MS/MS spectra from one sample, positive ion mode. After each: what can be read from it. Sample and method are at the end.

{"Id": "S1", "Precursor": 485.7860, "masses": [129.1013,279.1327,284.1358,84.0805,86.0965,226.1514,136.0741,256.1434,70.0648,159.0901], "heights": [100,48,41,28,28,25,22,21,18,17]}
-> Fragments with one fitting formula: 86.0965 C5H12N+, 84.0805 C5H10N+, 70.0648 C4H8N+. Observed at 3.7 min.

{"Id": "S2", "Precursor": 659.3341, "masses": [245.1112,217.1311,489.2301,246.1143,268.1627,392.1781,490.2330,387.2358,415.2303,171.1108], "heights": [100,22,21,13,10,7,6,4,4,4], "annotation": ["","","C19H33N6O9+","","","","","","",""]}
-> [M+H]+ of C32H46N6O9; probably CC(NC(=O)C(N)C(C)C)C(=O)N1CCCC1C(=O)NC(Cc1ccccc1)C(=O)N1CCCC1C(=O)NC(CCC(=O)O)C(=O)O or a near isomer. Observed at 3.7 min.
Chance of each structure for C32H46N6O9 [M+H]+: CC(NC(=O)C(N)C(C)C)C(=O)N1CCCC1C(=O)NC(Cc1ccccc1)C(=O)N1CCCC1C(=O)NC(CCC(=O)O)C(=O)O, p=80% | not listed, p=20%

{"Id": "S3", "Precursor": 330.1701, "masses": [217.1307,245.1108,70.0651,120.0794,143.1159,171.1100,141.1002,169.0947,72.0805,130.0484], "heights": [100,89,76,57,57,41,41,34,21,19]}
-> Fragments with one fitting formula: 72.0805 C4H10N+, 70.0651 C4H8N+. Observed at 3.7 min.

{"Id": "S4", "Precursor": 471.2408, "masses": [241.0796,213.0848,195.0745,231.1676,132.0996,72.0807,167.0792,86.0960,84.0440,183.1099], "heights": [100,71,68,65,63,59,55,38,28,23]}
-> Fragments with one fitting formula: 86.0960 C5H12N+, 84.0440 C4H6NO+, 72.0807 C4H10N+. Observed at 3.7 min.

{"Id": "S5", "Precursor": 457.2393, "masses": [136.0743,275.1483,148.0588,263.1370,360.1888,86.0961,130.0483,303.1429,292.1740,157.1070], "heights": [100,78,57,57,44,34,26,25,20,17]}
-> Fragments with one fitting formula: 86.0961 C5H12N+. Observed at 3.7 min.

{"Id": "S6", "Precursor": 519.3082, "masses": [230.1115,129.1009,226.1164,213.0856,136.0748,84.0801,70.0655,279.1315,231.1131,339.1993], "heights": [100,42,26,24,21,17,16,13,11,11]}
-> Fragments with one fitting formula: 84.0801 C5H10N+, 70.0655 C4H8N+. Observed at 3.7 min.

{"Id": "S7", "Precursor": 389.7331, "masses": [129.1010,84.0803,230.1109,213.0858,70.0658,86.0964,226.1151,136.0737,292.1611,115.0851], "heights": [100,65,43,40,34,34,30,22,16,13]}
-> Fragments with one fitting formula: 86.0964 C5H12N+, 84.0803 C5H10N+. Observed at 3.7 min.

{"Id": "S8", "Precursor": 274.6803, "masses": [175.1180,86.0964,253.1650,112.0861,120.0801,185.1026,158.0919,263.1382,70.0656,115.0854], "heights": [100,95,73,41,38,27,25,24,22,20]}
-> Fragments with one fitting formula: 70.0656 C4H8N+. Observed at 3.8 min.

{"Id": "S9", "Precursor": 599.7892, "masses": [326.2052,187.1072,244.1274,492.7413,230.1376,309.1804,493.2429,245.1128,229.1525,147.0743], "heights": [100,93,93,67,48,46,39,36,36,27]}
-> Not annotated. Observed at 3.8 min.

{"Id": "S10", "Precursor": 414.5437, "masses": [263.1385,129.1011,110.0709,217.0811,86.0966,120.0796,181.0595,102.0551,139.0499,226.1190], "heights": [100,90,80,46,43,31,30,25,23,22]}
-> Fragments with one fitting formula: 139.0499 C6H7N2O2+, 120.0796 C8H10N+, 110.0709 C5H8N3+, 102.0551 C4H8NO2+, 86.0966 C5H12N+. Observed at 3.8 min.

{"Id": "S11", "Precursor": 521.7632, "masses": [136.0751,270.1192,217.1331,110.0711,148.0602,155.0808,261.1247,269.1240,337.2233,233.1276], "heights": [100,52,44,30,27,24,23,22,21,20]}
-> No annotation. Observed at 3.8 min.

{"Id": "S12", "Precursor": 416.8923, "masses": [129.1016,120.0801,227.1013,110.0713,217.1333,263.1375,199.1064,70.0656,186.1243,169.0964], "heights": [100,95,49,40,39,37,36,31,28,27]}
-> Fragments with one fitting formula: 120.0801 C8H10N+, 70.0656 C4H8N+. Observed at 3.8 min.

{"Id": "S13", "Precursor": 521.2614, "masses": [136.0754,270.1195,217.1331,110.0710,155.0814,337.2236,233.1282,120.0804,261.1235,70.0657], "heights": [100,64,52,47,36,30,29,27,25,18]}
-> Fragments with one fitting formula: 136.0754 C8H10NO+, 120.0804 C8H10N+, 70.0657 C4H8N+. Observed at 3.8 min.

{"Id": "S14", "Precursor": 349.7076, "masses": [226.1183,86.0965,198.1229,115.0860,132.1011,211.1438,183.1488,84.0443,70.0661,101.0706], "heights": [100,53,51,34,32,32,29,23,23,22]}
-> Fragments with one fitting formula: 115.0860 C5H11N2O+, 101.0706 C4H9N2O+, 86.0965 C5H12N+, 84.0443 C4H6NO+. Observed at 3.9 min.

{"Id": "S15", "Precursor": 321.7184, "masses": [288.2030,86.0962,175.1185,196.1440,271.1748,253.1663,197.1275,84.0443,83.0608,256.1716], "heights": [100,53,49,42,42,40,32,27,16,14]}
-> Fragments with one fitting formula: 86.0962 C5H12N+, 84.0443 C4H6NO+, 83.0608 C4H7N2+. Observed at 3.9 min.

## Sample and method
Source given for the study: food metagenome
Acquired on: maXis
Method: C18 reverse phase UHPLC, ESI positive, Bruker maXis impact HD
Extract: ethanol-water (19:1)
Material: Cheese_cow_soft_not_bloomy
Setting: solid material, frozen
Study: GFOP - Food - Beverage - Data set 1
Accession: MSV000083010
